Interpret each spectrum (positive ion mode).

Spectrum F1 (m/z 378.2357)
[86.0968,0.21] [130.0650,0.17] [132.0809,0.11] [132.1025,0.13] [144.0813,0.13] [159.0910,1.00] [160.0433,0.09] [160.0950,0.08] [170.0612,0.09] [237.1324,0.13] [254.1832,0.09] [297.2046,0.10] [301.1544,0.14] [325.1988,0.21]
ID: Fragments with one fitting formula: 144.0813 C10H10N+, 132.1025 C6H14NO2+, 132.0809 C9H10N+, 130.0650 C9H8N+, 86.0968 C5H12N+. tR 3.7 min.

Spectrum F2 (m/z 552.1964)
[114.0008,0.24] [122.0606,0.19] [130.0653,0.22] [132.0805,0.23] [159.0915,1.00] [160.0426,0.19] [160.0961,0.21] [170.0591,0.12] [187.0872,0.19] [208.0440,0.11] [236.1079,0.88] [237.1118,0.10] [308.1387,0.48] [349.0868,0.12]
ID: C27H30N5O6S+; most likely C27H29N5O6S as [M+H]+. No structure assigned. Confidence 0.71. tR 3.4 min.
Annotated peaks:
- 187.0872 C11H11N2O+
- 170.0591 C3H12N3O3S+
- 160.0426 C6H10NO2S+
- 159.0915 C10H11N2+
- 132.0805 C9H10N+
- 130.0653 C9H8N+
- 122.0606 C7H8NO+
- 114.0008 C4H4NOS+

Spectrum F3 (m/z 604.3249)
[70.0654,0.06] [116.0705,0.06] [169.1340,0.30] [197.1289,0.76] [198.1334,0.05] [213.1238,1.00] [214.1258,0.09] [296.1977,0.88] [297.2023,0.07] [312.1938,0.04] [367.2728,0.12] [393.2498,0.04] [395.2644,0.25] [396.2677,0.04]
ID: Fragments with one fitting formula: 169.1340 C9H17N2O+, 116.0705 C5H10NO2+, 70.0654 C4H8N+. tR 3.1 min.

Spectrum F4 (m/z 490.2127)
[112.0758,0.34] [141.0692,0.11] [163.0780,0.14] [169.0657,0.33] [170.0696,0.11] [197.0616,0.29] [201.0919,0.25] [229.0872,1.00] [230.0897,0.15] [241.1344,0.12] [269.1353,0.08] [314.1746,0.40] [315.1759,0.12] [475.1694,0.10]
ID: Fragments with one fitting formula: 112.0758 C6H10NO+. tR 4.3 min.

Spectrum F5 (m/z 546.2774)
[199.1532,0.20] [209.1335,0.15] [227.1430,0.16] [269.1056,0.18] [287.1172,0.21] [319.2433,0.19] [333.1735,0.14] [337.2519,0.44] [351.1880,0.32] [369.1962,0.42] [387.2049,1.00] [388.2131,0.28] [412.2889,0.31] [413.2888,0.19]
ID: Tentative composition C26H44NO9S+. Class: Steroids and steroid derivatives. Confidence 0.79. tR 4.3 min.
Annotated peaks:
- 413.2888 C23H41O6+
- 412.2889 C23H42NO3S+
- 387.2049 C16H35O8S+
- 369.1962 C19H31NO4S+•
- 337.2519 C24H33O+
- 333.1735 C16H29O5S+
- 319.2433 C24H31+
- 287.1172 C10H23O7S+
- 269.1056 C10H21O6S+
- 227.1430 C16H19O+
- 209.1335 C16H17+

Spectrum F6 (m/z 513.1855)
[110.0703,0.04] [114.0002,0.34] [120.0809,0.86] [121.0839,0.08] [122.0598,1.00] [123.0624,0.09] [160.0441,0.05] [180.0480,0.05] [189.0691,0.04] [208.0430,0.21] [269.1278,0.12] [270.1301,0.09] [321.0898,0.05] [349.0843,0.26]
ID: Tentatively CNC(C(=O)NC(C(=O)NC1C(=O)N2C1SC(C)(C)C2C(=O)O)c1ccc(O)cc1)c1ccccc1 or a related isomer (C25H28N4O6S, [M+H]+). Class: Peptidomimetics. Confidence 0.50. tR 3.3 min.
Structure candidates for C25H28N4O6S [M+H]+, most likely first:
- CNC(C(=O)NC(C(=O)NC1C(=O)N2C1SC(C)(C)C2C(=O)O)c1ccc(O)cc1)c1ccccc1, p=40%
- none of these, p=60%
Annotated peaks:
- 349.0843 C16H17N2O5S+
- 321.0898 C15H17N2O4S+
- 208.0430 C10H10NO2S+
- 180.0480 C9H10NOS+
- 122.0598 C7H8NO+
- 120.0809 C8H10N+
- 114.0002 C4H4NOS+

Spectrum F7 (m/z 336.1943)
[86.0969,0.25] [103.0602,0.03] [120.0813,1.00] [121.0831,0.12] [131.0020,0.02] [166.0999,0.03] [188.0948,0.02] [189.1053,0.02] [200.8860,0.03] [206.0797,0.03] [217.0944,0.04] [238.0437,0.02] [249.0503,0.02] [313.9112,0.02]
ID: C17H26N3O4+; most likely C17H25N3O4 as [M+H]+. No structure assigned. A better scan would help confirm this. Confidence 0.84. tR 3.4 min.
Structure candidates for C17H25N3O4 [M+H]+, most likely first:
- Gly-Leu-Phe, CC(C)CC(NC(=O)CN)C(=O)NC(Cc1ccccc1)C(=O)O, p=11%
- Leu-Gly-Phe, CC(C)CC(N)C(=O)NCC(=O)NC(Cc1ccccc1)C(=O)O, p=5%
- Phe-Ile-Gly, CCC(C)C(NC(=O)C(N)Cc1ccccc1)C(=O)NCC(=O)O, p=4%
- Leu-Phe-Gly, CC(C)CC(N)C(=O)NC(Cc1ccccc1)C(=O)NCC(=O)O, p=3%
- Phe-Gly-Leu, CC(C)CC(NC(=O)CNC(=O)C(N)Cc1ccccc1)C(=O)O, p=3%
- none of these, p=74%
Annotated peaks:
- 120.0813 C8H10N+
- 86.0969 C5H12N+

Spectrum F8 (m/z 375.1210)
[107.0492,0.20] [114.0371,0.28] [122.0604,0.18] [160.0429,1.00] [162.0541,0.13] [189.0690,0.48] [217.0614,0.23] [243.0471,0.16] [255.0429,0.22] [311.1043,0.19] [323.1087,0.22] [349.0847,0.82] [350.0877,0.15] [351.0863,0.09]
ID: Fragments with one fitting formula: 122.0604 C7H8NO+, 107.0492 C7H7O+. tR 3.1 min.

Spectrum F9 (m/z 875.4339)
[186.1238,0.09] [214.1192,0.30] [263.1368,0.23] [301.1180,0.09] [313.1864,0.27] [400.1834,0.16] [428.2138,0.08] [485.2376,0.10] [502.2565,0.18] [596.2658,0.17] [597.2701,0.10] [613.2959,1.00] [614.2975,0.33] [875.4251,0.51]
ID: Tentative composition C39H59N10O13+. Confidence 0.58. tR 3.3 min.
Annotated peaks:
- 875.4251 precursor
- 301.1180 C16H17N2O4+
- 263.1368 C10H15N8O+
- 214.1192 C9H16N3O3+
- 186.1238 C8H16N3O2+

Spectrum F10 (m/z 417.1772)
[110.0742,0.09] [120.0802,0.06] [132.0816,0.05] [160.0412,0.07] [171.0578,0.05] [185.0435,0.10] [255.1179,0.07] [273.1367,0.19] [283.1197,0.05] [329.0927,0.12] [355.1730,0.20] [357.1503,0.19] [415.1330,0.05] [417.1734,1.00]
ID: Fragments with one fitting formula: 132.0816 C9H10N+, 120.0802 C8H10N+. tR 3.4 min.

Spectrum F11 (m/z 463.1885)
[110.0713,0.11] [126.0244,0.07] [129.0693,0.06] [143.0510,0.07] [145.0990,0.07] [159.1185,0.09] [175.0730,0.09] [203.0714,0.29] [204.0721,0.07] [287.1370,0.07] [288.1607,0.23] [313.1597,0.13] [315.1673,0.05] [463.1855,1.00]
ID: [M+Na]+ of C24H28N2O6, probably Diferuloyl putrescine, COc1cc(C=CC(=O)NCCCCNC(=O)C=Cc2ccc(O)c(OC)c2)ccc1O. Class: Cinnamic acids and derivatives. Another ion of the same compound would help confirm this. Confidence 0.89. tR 4.1 min.
Annotated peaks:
- 463.1855 precursor
- 315.1673 C16H24N2NaO3+
- 313.1597 C23H21O+
- 288.1607 C17H22NO3+
- 287.1370 C14H20N2NaO3+
- 203.0714 C12H11O3+
- 175.0730 C9H12NaO2+
- 129.0693 C10H9+

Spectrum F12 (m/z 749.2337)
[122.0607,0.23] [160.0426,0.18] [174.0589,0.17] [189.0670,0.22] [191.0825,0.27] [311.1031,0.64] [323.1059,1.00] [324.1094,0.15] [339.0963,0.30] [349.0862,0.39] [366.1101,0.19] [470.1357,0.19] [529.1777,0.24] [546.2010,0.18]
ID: C32H41N6O11S2+; most likely C32H40N6O11S2 as [M+H]+. No structure assigned. Confidence 0.87. tR 3.1 min.
Structure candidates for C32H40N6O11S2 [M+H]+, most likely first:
- CC1(C)SC(C(NC(=O)C(NC(=O)C(NC(=O)C(N)c2ccc(O)cc2)C2NC(C(=O)O)C(C)(C)S2)c2ccc(O)cc2)C(=O)O)NC1C(=O)O, p=35%
- CC1(C)SC(CNC(=O)C(NC(=O)C(NC(=O)C(NC(=O)O)c2ccc(O)cc2)C2NC(C(=O)O)C(C)(C)S2)c2ccc(O)cc2)NC1C(=O)O (in silico), p=6%
- CC1(C)SC(CN(C(=O)O)C(=O)C(NC(=O)C(NC(=O)C(N)c2ccc(O)cc2)C2NC(C(=O)O)C(C)(C)S2)c2ccc(O)cc2)NC1C(=O)O (in silico), p=3%
- none of these, p=56%
Annotated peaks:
- 191.0825 C10H11N2O2+
- 189.0670 C10H9N2O2+
- 174.0589 C7H12NO2S+
- 160.0426 C6H10NO2S+
- 122.0607 C7H8NO+

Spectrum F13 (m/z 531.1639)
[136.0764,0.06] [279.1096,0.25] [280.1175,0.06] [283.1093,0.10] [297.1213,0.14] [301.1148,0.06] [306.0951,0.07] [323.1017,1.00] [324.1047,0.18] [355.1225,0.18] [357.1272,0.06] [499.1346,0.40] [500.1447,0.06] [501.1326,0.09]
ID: Mass differences fit CH4O to 499.1346. Fragments with one fitting formula: 136.0764 C8H10NO+. tR 3.6 min.

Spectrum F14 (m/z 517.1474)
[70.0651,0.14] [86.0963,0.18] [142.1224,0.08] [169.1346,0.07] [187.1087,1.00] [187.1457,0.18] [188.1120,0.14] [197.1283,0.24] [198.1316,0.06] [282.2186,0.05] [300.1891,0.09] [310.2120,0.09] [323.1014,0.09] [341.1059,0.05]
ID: Fragments with one fitting formula: 86.0963 C5H12N+, 70.0651 C4H8N+. tR 3.3 min.

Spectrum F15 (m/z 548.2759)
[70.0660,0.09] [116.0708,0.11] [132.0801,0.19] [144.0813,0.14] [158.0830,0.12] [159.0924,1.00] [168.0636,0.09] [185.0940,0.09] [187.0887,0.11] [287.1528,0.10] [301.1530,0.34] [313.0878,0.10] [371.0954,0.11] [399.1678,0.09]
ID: Fragments with one fitting formula: 159.0924 C10H11N2+, 144.0813 C10H10N+, 116.0708 C5H10NO2+. tR 3.5 min.

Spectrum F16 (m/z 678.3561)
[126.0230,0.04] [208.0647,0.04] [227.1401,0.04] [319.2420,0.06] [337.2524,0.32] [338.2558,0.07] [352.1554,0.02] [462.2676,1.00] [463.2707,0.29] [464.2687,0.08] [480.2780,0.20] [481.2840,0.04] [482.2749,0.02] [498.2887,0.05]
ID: C32H56NO12S+; most likely C32H55NO12S as [M+H]+. No structure assigned. tR 4.2 min.

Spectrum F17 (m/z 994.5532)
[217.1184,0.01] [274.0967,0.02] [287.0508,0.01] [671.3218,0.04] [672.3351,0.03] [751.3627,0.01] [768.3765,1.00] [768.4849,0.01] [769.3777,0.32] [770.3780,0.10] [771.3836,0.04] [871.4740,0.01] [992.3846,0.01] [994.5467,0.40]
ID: Tentative composition C46H76N9O15+. Confidence 0.66. tR 3.5 min.
Annotated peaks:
- 994.5467 precursor
- 671.3218 C24H47N8O14+

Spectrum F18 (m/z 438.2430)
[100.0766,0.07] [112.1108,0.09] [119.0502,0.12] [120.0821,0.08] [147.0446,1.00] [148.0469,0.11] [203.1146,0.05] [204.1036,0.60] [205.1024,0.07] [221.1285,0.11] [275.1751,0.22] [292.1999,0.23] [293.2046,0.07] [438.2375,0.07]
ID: [M+H]+ of C25H31N3O4, probably Lunarine, O=C1CCC23C=CC(=O)NCCCCNCCCNC(=O)C=Cc4ccc(c2c4)OC3C1. Class: Coumarans. A better scan would help confirm this. Confidence 0.73. tR 3.2 min.
Structure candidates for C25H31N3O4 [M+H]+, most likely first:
- Lunarine, O=C1CCC23C=CC(=O)NCCCCNCCCNC(=O)C=Cc4ccc(c2c4)OC3C1, p=73%
- O=C1CCC23C=CC(=O)NCCCNCCCCNC(=O)C=Cc4ccc(c2c4)OC3C1, p=9%
- none of these, p=18%
Annotated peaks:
- 438.2375 precursor
- 275.1751 C16H23N2O2+
- 221.1285 C12H17N2O2+
- 147.0446 C9H7O2+ coumaroyl acylium
- 119.0502 C8H7O+
- 100.0766 C5H10NO+

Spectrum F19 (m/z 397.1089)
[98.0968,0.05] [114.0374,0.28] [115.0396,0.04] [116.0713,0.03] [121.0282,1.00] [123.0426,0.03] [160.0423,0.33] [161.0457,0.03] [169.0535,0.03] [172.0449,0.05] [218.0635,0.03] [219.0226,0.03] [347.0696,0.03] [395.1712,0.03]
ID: Formula candidates: C17H21N2O7S+ 0.16. tR 4.0 min.

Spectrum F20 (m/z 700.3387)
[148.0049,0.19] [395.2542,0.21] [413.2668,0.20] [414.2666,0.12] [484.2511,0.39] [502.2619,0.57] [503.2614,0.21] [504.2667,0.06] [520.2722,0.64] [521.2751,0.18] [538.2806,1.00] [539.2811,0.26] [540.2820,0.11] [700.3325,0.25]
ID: Tentatively CC(CCC(=O)NCCS(=O)(=O)O)C1CCC2C3C(O)CC4CC(OC5OC(CO)C(O)C(O)C5O)CCC4(C)C3CC(O)C12C or a related isomer (C32H55NO12S, [M+Na]+). Confidence 0.52. tR 4.2 min.
Annotated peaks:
- 700.3325 precursor
- 538.2806 C26H45NNaO7S+
- 484.2511 C22H39NNaO9+
- 413.2668 C24H38NaO4+
- 148.0049 C2H7NNaO3S+

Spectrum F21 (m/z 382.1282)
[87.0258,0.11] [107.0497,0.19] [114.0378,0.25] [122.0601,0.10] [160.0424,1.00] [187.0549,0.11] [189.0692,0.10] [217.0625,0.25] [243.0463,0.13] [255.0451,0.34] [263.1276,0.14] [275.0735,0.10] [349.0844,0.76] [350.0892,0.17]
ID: Fragments with one fitting formula: 122.0601 C7H8NO+, 107.0497 C7H7O+. tR 3.5 min.

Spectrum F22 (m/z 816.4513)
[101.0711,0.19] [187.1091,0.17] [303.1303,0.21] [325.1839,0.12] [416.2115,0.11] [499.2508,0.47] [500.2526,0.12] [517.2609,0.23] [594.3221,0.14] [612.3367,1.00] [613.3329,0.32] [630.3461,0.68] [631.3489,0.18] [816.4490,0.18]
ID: Fragments with one fitting formula: 101.0711 C4H9N2O+. tR 3.3 min.

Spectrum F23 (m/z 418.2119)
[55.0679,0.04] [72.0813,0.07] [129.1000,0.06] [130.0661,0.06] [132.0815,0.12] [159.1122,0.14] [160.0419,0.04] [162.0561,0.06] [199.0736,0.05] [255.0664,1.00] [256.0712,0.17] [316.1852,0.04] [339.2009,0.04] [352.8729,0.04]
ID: Fragments with one fitting formula: 132.0815 C9H10N+, 72.0813 C4H10N+. tR 3.0 min.

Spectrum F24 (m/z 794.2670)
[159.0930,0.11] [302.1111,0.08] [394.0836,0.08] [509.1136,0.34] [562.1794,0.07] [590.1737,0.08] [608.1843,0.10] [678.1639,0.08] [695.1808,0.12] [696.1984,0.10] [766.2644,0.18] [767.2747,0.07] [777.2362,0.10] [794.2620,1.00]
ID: Mass differences fit NH3 to 777.2362, CO to 766.2644. tR 3.3 min.

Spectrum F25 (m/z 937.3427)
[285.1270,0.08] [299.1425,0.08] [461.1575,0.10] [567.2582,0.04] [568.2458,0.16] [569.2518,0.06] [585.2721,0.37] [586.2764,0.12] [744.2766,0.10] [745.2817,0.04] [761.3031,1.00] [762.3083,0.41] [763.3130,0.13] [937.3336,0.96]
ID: Tentative composition C45H53N4O18+. Confidence 0.70. tR 3.9 min.
Structure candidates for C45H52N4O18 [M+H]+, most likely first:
- Bilirubin diglucuronide, C=CC1=C(C)C(=Cc2[nH]c(Cc3[nH]c(C=C4NC(=O)C(C)=C4C=C)c(C)c3CCC(=O)OC3OC(C(=O)O)C(O)C(O)C3O)c(CCC(=O)OC3OC(C(=O)O)C(O)C(O)C3O)c2C)NC1=O, p=46%
- none of these, p=54%
Annotated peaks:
- 937.3336 precursor
- 761.3031 C39H45N4O12+
- 744.2766 C39H42N3O12+
- 567.2582 C32H39O9+
- 461.1575 C22H25N2O9+
- 299.1425 C22H19O+
- 285.1270 C21H17O+

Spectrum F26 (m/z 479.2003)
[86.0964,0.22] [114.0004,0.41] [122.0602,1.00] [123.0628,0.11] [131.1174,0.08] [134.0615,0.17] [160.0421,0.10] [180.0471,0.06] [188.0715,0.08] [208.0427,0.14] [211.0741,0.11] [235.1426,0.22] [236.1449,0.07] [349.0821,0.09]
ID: Fragments with one fitting formula: 122.0602 C7H8NO+, 86.0964 C5H12N+. tR 3.2 min.

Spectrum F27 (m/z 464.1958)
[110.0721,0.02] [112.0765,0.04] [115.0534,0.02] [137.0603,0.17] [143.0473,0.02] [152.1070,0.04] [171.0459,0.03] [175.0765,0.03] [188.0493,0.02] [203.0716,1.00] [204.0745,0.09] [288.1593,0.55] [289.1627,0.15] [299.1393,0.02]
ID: Composition C23H30NO9+; not identified further. A better scan would help confirm this. tR 3.9 min.

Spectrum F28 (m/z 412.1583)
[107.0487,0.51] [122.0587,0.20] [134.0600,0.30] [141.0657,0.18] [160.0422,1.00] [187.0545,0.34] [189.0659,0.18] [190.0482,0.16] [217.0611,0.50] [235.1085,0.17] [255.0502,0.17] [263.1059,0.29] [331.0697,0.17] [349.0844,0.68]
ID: C18H26N3O6S+; most likely C18H22N2O6S as [M+NH4]+. No structure assigned. Confidence 0.90. tR 3.1 min.
Annotated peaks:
- 349.0844 C16H17N2O5S+ loss of C2H9NO
- 263.1059 C10H19N2O4S+
- 235.1085 C12H15N2O3+
- 217.0611 C11H9N2O3+
- 189.0659 C10H9N2O2+
- 160.0422 C6H10NO2S+
- 141.0657 C6H9N2O2+
- 134.0600 C8H8NO+
- 107.0487 C7H7O+

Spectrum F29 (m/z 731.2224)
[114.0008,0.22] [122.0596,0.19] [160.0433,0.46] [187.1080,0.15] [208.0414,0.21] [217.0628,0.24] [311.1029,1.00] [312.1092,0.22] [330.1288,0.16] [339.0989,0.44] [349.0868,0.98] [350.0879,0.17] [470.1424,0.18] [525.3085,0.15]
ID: [M+H]+ of C32H38N6O10S2; probably CC1(C)SC(C(NC(=O)C(N)c2ccc(O)cc2)C(=O)NC(C(=O)NC2C(=O)N3C2SC(C)(C)C3C(=O)O)c2ccc(O)cc2)NC1C(=O)O or a near isomer. Class: Peptidomimetics. Confidence 0.75. tR 3.3 min.
Structure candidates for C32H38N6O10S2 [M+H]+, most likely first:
- CC1(C)SC(C(NC(=O)C(N)c2ccc(O)cc2)C(=O)NC(C(=O)NC2C(=O)N3C2SC(C)(C)C3C(=O)O)c2ccc(O)cc2)NC1C(=O)O, p=75%
- none of these, p=25%
Annotated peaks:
- 208.0414 C8H8N4OS+•
- 187.1080 C8H15N2O3+
- 160.0433 C6H10NO2S+
- 122.0596 C7H8NO+
- 114.0008 C4H4NOS+

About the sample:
Organism or sample type: Homo sapiens
Instrument: maXis
Preparation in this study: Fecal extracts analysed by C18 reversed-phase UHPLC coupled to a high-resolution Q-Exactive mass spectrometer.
Material: feces
Clinical group: Crohn's disease
Title: IBD Severity Part 2 Human Samples
Tags: Human, IBD, Fecal, Serum
